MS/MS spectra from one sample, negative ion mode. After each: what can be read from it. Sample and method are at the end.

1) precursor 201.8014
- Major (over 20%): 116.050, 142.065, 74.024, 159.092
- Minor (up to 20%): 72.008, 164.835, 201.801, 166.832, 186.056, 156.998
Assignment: Not annotated. RT 3.2 min. Energy setting: 40.

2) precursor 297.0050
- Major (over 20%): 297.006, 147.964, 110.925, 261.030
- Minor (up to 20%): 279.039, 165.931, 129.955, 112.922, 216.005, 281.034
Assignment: Likely inorganic or metal-containing ion. (p = 0.80). RT 3.2 min. Energy setting: 40.

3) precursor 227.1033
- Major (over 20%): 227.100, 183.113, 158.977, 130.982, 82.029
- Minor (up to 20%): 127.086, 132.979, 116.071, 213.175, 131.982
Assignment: Precursor loses CO2 to 183.113. RT 3.2 min. Energy setting: 40.

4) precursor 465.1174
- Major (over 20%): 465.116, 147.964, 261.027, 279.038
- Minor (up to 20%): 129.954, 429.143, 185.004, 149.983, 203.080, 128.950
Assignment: Candidate ion formulas, none certain: C21H26ClN4O2S2- 0.08. RT 3.2 min. Energy setting: 40.

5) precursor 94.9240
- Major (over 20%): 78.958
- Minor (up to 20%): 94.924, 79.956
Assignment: Likely inorganic or metal-containing ion. A better scan would help confirm this. (p = 0.78). RT 3.2 min. Energy setting: 40.

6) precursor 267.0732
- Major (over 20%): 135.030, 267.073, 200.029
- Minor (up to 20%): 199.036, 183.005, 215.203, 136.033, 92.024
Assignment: Precursor loses C5H8O4 to 135.030. Candidate ion formulas, none certain: C10H11N4O5- 0.63. The first would be C10H12N4O5 as [M-H]-. Under C10H11N4O5-: peaks explained: 200.029 C6H6N3O5-, 135.030 C5H3N4O-, 92.024 C4H2N3-. RT 3.2 min. Energy setting: 40.

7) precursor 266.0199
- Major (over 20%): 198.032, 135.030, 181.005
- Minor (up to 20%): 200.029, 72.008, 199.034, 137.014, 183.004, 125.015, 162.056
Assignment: Tentatively 2-Chloro-phenylalanine, NC(Cc1ccccc1Cl)C(=O)O (C9H10ClNO2, [M-H+HCOONa]-). Another ion of the same compound would help confirm this. (p = 0.66). RT 3.2 min. Energy setting: 40.
Assigned peaks: 198.032 C9H9ClNO2- loss of CHNaO2; 181.005 C9H6ClO2- loss of CH4NNaO2; 162.056 C9H8NO2-; 137.014 C8H6Cl-; 125.015 C7H6Cl-; 72.008 C2H2NO2-

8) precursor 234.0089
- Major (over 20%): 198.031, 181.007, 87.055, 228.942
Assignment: Best ion formula, uncertain: C9H10Cl2NO2-. RT 3.3 min. Energy setting: 40.

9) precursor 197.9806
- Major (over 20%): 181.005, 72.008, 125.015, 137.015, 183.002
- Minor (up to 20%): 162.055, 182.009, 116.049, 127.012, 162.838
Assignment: Unassigned. The spectrum may be mixed. RT 3.3 min. Energy setting: 40.

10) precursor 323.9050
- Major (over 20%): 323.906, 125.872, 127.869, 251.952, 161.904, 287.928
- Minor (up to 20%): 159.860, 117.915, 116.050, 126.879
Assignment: Likely inorganic or metal-containing ion. (p = 0.80). RT 3.3 min. Energy setting: 40.

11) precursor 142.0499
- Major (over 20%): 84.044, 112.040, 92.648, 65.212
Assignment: Likely formula C6H9NO3 ([M-H]-, ion C6H8NO3-). (p = 0.98). RT 3.3 min. Energy setting: 40.
Chance of each structure for C6H9NO3 [M-H]-: Acetyl-homoserine lactone, CC(=O)NC1CCOC1=O: 23%; N-(2-hydroxyacetyl)-2-methylprop-2-enamide, C=C(C)C(=O)NC(=O)CO: 5%; N-[(3S)-3-methyl-2-oxooxolan-3-yl]formamide, CC1(NC=O)CCOC1=O: 3%; other: 69%
Assigned peaks: 112.040 C5H6NO2- loss of CH2O; 84.044 C4H6NO- loss of C2H2O2

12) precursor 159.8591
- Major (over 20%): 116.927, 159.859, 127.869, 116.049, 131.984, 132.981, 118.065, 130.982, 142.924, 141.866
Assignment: Likely inorganic or metal-containing ion. (p = 0.80). RT 3.3 min. Energy setting: 40.

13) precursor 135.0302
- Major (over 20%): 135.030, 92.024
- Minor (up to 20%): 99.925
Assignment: The ion is C4H7O5-. Possibly formed in the source. The spectrum may be mixed. RT 3.3 min. Energy setting: 40.

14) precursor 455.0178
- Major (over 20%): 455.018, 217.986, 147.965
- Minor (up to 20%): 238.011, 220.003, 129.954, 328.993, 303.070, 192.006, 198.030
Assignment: No annotation. RT 3.3 min. Energy setting: 40.

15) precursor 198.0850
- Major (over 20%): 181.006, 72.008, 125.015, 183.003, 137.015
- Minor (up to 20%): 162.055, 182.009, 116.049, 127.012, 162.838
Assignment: No annotation. The spectrum may be mixed. RT 3.3 min. Energy setting: 40.

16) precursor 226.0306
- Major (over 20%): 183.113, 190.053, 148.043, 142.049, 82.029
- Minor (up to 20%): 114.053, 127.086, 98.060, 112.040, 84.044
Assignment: The ion is C7H13ClNO3S-. (p = 0.98). RT 3.3 min. Energy setting: 40.
Assigned peaks: 190.053 C7H12NO3S- loss of HCl; 148.043 C5H10NO2S- loss of C2H3ClO; 142.049 C6H8NO3- loss of CH5ClS; 112.040 C5H6NO2-; 98.060 C5H8NO-; 84.044 C4H6NO-; 82.029 C4H4NO-

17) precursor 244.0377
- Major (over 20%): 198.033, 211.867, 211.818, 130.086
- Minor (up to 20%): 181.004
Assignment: Best ion formula, uncertain: C10H11ClNO4-. RT 3.3 min. Energy setting: 40.

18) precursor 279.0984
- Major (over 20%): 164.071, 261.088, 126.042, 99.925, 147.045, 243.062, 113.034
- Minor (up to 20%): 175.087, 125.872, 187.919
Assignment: Tentatively Asp-Phe, NC(CC(=O)O)C(=O)NC(Cc1ccccc1)C(=O)O or a related isomer (C13H16N2O5, [M-H]-). A better scan would help confirm this. (p = 0.60). RT 3.3 min. Energy setting: 40.
Chance of each structure for C13H16N2O5 [M-H]-: Asp-Phe, NC(CC(=O)O)C(=O)NC(Cc1ccccc1)C(=O)O: 43%; H-phe-asp-oh, NC(Cc1ccccc1)C(=O)NC(CC(=O)O)C(=O)O: 5%; other: 52%
Assigned peaks: 175.087 C10H11N2O-; 164.071 C9H10NO2-; 147.045 C9H7O2-; 126.042 C5H6N2O2-•; 113.034 C4H5N2O2-

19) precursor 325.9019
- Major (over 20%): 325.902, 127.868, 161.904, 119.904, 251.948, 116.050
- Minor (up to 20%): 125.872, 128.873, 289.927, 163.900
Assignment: Likely inorganic or metal-containing ion. (p = 0.80). RT 3.3 min. Energy setting: 40.

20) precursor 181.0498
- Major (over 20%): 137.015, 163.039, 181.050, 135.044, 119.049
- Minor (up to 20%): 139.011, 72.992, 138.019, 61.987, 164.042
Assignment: The ion is C9H9O4-. Class: Phenylpropanoic acids. (p = 0.98) The spectrum may be mixed. RT 3.3 min. Energy setting: 40.
Assigned peaks: 181.050 C9H9O4- (precursor); 163.039 C9H7O3- loss of H2O; 135.044 C8H7O2- loss of CH2O2; 119.049 C8H7O- loss of CH2O3; 72.992 C2HO3-

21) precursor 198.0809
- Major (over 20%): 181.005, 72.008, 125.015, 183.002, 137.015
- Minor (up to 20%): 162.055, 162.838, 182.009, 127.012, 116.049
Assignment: Unassigned. The spectrum may be mixed. RT 3.3 min. Energy setting: 40.

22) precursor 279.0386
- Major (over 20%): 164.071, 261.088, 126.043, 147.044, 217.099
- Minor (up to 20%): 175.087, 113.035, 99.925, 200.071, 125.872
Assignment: Likely inorganic or metal-containing ion. A better scan would help confirm this. (p = 0.78) The spectrum may be mixed. RT 3.3 min. Energy setting: 40.

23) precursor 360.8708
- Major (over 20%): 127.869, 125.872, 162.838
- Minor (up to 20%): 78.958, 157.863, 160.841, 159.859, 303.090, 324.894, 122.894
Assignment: Likely inorganic or metal-containing ion. (p = 0.80). RT 3.3 min. Energy setting: 40.

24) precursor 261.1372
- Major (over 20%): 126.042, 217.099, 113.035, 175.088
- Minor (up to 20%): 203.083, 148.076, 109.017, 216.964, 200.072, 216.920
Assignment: Likely inorganic or metal-containing ion. A better scan would help confirm this. (p = 0.78) The spectrum may be mixed. RT 3.3 min. Energy setting: 40.

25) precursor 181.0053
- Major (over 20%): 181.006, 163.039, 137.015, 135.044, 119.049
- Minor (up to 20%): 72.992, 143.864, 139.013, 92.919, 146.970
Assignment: Best ion formula, uncertain: C9H6ClO2-. Possibly formed in the source. RT 3.3 min. Energy setting: 40.

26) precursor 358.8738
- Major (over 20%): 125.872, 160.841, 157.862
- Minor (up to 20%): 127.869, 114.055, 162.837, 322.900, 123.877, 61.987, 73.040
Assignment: Likely inorganic or metal-containing ion. (p = 0.80). RT 3.3 min. Energy setting: 40.

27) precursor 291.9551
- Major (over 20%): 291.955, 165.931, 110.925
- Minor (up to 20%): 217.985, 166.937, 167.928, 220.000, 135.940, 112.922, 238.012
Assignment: Likely inorganic or metal-containing ion. (p = 0.80). RT 3.3 min. Energy setting: 40.

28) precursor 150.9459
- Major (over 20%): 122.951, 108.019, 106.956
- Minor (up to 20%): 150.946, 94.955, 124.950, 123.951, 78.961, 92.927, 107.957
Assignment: Likely inorganic or metal-containing ion. (p = 0.80) The spectrum may be mixed. RT 3.3 min. Energy setting: 40.

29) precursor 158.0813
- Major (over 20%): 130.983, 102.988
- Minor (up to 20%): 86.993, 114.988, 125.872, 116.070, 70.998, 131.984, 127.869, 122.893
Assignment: No annotation. The spectrum may be mixed. RT 3.3 min. Energy setting: 40.

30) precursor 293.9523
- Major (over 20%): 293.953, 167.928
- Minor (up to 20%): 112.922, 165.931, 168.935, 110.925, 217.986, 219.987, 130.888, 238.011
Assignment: Likely inorganic or metal-containing ion. (p = 0.80). RT 3.4 min. Energy setting: 40.

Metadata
Organism or sample type: Homo sapiens
Acquired on: Thermo Q Exactive HF-X Orbitrap
Preparation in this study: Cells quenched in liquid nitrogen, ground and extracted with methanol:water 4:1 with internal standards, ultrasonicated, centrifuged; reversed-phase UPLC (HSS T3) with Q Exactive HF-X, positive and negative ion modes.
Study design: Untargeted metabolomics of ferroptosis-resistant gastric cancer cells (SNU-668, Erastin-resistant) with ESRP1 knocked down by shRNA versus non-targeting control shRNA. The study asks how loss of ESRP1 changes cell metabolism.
Material: gastric cancer cells
Strain: SNU-668 Erastin-resistant
Genotype: non-targeting control shRNA
Method: negative ion mode
Project: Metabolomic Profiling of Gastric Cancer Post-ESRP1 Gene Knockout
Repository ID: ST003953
